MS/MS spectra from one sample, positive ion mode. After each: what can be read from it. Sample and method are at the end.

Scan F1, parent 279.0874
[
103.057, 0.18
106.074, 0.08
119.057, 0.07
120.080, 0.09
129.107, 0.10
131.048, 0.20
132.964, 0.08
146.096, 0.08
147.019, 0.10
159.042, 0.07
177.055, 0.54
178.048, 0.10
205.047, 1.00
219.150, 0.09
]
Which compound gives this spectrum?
Tentative composition C14H15O6+. Estimated probability 0.77. Retention time: 2.4 min.
Peaks: m/z 205.047 C11H9O4+ (loss of C3H6O2); m/z 177.055 C10H9O3+ (loss of C4H6O3); m/z 159.042 C10H7O2+ (loss of C4H8O4); m/z 131.048 C9H7O+ (loss of C5H8O5)

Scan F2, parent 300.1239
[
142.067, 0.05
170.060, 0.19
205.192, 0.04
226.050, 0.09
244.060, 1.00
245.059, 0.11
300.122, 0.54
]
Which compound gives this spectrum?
Tentative composition C17H18NO4+. Estimated probability 0.73. Retention time: 1.9 min.
Peaks: m/z 300.122 precursor; m/z 244.060 C13H10NO4+ (loss of C4H8); m/z 226.050 C13H8NO3+ (loss of C4H10O); m/z 170.060 C11H8NO+ (loss of C6H10O3)

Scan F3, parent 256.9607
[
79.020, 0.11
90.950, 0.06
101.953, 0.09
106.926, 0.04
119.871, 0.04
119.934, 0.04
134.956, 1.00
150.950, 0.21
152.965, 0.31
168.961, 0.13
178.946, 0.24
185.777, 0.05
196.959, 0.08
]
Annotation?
Reads as inorganic or metal-containing ion. Estimated probability 0.80. Retention time: 7.9 min.

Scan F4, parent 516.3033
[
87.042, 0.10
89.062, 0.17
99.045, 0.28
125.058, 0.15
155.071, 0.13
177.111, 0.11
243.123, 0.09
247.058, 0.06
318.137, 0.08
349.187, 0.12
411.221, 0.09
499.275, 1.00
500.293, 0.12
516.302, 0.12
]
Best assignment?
C22H46NO12+; most likely C22H42O12 as [M+NH4]+. No structure assigned. A better scan would help confirm this. Estimated probability 0.77. Retention time: 2.0 min.
Peaks: m/z 516.302 precursor; m/z 499.275 C22H43O12+ (loss of NH3); m/z 411.221 C18H35O10+ (loss of C4H11NO2); m/z 318.137 C10H24NO10+ (loss of C12H22O2); m/z 247.058 C13H11O5+; m/z 243.123 C12H19O5+; m/z 177.111 C8H17O4+; m/z 155.071 C8H11O3+; m/z 125.058 C7H9O2+; m/z 99.045 C5H7O2+; m/z 87.042 C4H7O2+
Possible structures for C22H42O12 [M+NH4]+ (probability): 0.33 OCCOCCOCCOCCOC1COC2C(OCCOCCOCCOCCO)COC12; 0.05 O=C(CCCCC(=O)OCCOCCOCCOCCO)OCCOCCOCCOCCO; 0.62 not listed

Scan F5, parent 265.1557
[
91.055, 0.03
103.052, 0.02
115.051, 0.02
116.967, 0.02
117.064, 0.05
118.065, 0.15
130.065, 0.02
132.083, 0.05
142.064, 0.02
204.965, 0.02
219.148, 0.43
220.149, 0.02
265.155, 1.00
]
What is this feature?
C14H21N2O3+; most likely C14H20N2O3 as [M+H]+. No structure assigned. Estimated probability 0.83. Retention time: 1.5 min.
Peaks: m/z 265.155 precursor; m/z 219.148 C13H19N2O+ (loss of CH2O2); m/z 142.064 C10H8N+ (loss of C4H13NO3); m/z 130.065 C9H8N+ (loss of C5H13NO3); m/z 118.065 C8H8N+ (loss of C6H13NO3); m/z 115.051 C4H7N2O2+ (loss of C10H14O); m/z 103.052 C3H7N2O2+ (loss of C11H14O); m/z 91.055 C7H7+ (loss of C7H14N2O3)

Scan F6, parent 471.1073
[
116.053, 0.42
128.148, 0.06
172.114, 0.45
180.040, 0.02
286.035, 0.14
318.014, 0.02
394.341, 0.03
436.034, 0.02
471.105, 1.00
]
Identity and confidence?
Reads as aluminium adduct ion (AlC17H25O12Na+). Estimated probability 0.61. Retention time: 5.7 min.

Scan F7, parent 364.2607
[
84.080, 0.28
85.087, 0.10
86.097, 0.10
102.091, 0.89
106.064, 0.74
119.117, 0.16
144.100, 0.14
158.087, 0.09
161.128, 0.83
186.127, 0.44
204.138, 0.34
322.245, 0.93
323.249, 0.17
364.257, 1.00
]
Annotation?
Tentative composition C20H34N3O3+. Estimated probability 0.59. Retention time: 2.4 min.
Peaks: m/z 364.257 precursor; m/z 322.245 C18H32N3O2+ (loss of C2H2O); m/z 204.138 C13H18NO+ (loss of C7H16N2O2); m/z 186.127 C13H16N+ (loss of C7H18N2O3); m/z 161.128 C7H17N2O2+; m/z 144.100 C7H14NO2+; m/z 119.117 C5H15N2O+; m/z 106.064 C7H8N+; m/z 102.091 C5H12NO+; m/z 86.097 C5H12N+; m/z 84.080 C5H10N+

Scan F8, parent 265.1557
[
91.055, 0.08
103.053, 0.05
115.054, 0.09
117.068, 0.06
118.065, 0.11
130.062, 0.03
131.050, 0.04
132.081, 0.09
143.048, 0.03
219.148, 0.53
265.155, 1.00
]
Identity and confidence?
C14H21N2O3+; most likely C14H20N2O3 as [M+H]+. No structure assigned. Estimated probability 0.83. Retention time: 1.5 min.
Peaks: m/z 265.155 precursor; m/z 219.148 C13H19N2O+ (loss of CH2O2); m/z 143.048 C10H7O+ (loss of C4H14N2O2); m/z 132.081 C9H10N+ (loss of C5H11NO3); m/z 131.050 C9H7O+ (loss of C5H14N2O2); m/z 118.065 C8H8N+ (loss of C6H13NO3); m/z 117.068 C9H9+ (loss of C5H12N2O3); m/z 115.054 C9H7+ (loss of C5H14N2O3); m/z 103.053 C8H7+ (loss of C6H14N2O3); m/z 91.055 C7H7+ (loss of C7H14N2O3)

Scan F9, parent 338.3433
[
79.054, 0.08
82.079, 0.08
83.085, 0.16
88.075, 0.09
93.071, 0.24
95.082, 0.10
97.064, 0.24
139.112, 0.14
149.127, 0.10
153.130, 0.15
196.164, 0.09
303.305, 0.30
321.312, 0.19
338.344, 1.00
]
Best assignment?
Tentative composition C22H44NO+. Estimated probability 0.55. Retention time: 5.3 min.
Peaks: m/z 338.344 precursor; m/z 321.312 C22H41O+ (loss of NH3); m/z 303.305 C22H39+ (loss of H2O + NH3); m/z 139.112 C9H15O+ (loss of C13H29N); m/z 97.064 C6H9O+; m/z 93.071 C7H9+; m/z 88.075 C4H10NO+; m/z 83.085 C6H11+; m/z 79.054 C6H7+

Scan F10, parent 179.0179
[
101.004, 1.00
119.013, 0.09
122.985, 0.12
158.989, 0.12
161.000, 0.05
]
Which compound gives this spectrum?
Tentative composition C4H12NaO2S2+. A better scan would help confirm this. Estimated probability 0.59. Retention time: 1.2 min.
Peaks: m/z 101.004 C2H6NaOS+ (loss of C2H6OS)

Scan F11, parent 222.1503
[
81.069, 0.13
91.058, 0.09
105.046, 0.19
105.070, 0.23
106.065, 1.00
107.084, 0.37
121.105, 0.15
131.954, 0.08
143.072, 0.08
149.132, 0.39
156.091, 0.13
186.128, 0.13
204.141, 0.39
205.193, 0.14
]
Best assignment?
Tentative composition C13H20NO2+. Estimated probability 0.82. Retention time: 3.3 min.
Peaks: m/z 186.128 C13H16N+ (loss of 2 H2O); m/z 149.132 C11H17+ (loss of C2H3NO2); m/z 107.084 C8H11+ (loss of C5H9NO2); m/z 106.065 C7H8N+ (loss of C6H12O2); m/z 105.070 C8H9+ (loss of C5H11NO2); m/z 81.069 C6H9+ (loss of C7H11NO2)

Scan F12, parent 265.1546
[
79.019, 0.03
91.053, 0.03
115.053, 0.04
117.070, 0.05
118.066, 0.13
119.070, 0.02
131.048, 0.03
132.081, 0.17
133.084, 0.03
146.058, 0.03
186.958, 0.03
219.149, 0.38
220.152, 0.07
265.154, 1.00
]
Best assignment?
C14H21N2O3+; most likely C14H20N2O3 as [M+H]+. No structure assigned. Estimated probability 0.83. Retention time: 1.4 min.
Peaks: m/z 265.154 precursor; m/z 219.149 C13H19N2O+ (loss of CH2O2); m/z 132.081 C9H10N+ (loss of C5H11NO3); m/z 131.048 C9H7O+ (loss of C5H14N2O2); m/z 118.066 C8H8N+ (loss of C6H13NO3); m/z 117.070 C9H9+ (loss of C5H12N2O3); m/z 115.053 C9H7+ (loss of C5H14N2O3); m/z 91.053 C7H7+ (loss of C7H14N2O3); m/z 79.019 C5H3O+ (loss of C9H18N2O2)

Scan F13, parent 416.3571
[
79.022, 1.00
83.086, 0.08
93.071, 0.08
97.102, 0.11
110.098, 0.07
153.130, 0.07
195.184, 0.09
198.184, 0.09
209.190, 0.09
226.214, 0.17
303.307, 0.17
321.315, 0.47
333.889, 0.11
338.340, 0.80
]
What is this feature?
Tentative composition C27H46NO2+. A better scan would help confirm this. Retention time: 5.3 min.

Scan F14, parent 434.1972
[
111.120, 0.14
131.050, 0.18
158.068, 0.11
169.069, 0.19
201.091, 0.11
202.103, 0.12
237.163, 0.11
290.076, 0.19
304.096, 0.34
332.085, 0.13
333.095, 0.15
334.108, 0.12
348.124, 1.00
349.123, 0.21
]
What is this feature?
C26H28NO5+; most likely C26H27NO5 as [M+H]+. No structure assigned. Likely class: Benzophenanthridine alkaloids. A better scan would help confirm this. Estimated probability 0.91. Retention time: 3.9 min.
Peaks: m/z 349.123 C25H17O2+ (loss of CH11NO3); m/z 348.124 C21H18NO4+ (loss of C5H10O); m/z 334.108 C20H16NO4+ (loss of C6H12O); m/z 304.096 C19H14NO3+ (loss of C7H14O2); m/z 237.163 C18H21+ (loss of C8H7NO5); m/z 201.091 C13H13O2+; m/z 131.050 C9H7O+
Possible structures for C26H27NO5 [M+H]+ (probability): 0.09 CCCC(=O)CC1c2c(ccc(OC)c2OC)-c2ccc3cc4c(cc3c2N1C)OCO4 (in silico); 0.08 COc1ccc2c(c1OC)C(OC1CCCC1)N(C)c1c-2ccc2cc3c(cc12)OCO3; 0.06 COc1ccc2c(c1OC)C(CC(=O)C(C)C)N(C)c1c-2ccc2cc3c(cc12)OCO3 (in silico); 0.77 not listed

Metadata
Acquired on: Maxis II HD Bruker q-TOF
Material: 7-(2-aminophenyl)heptanoic acid
Run type: standard
Title: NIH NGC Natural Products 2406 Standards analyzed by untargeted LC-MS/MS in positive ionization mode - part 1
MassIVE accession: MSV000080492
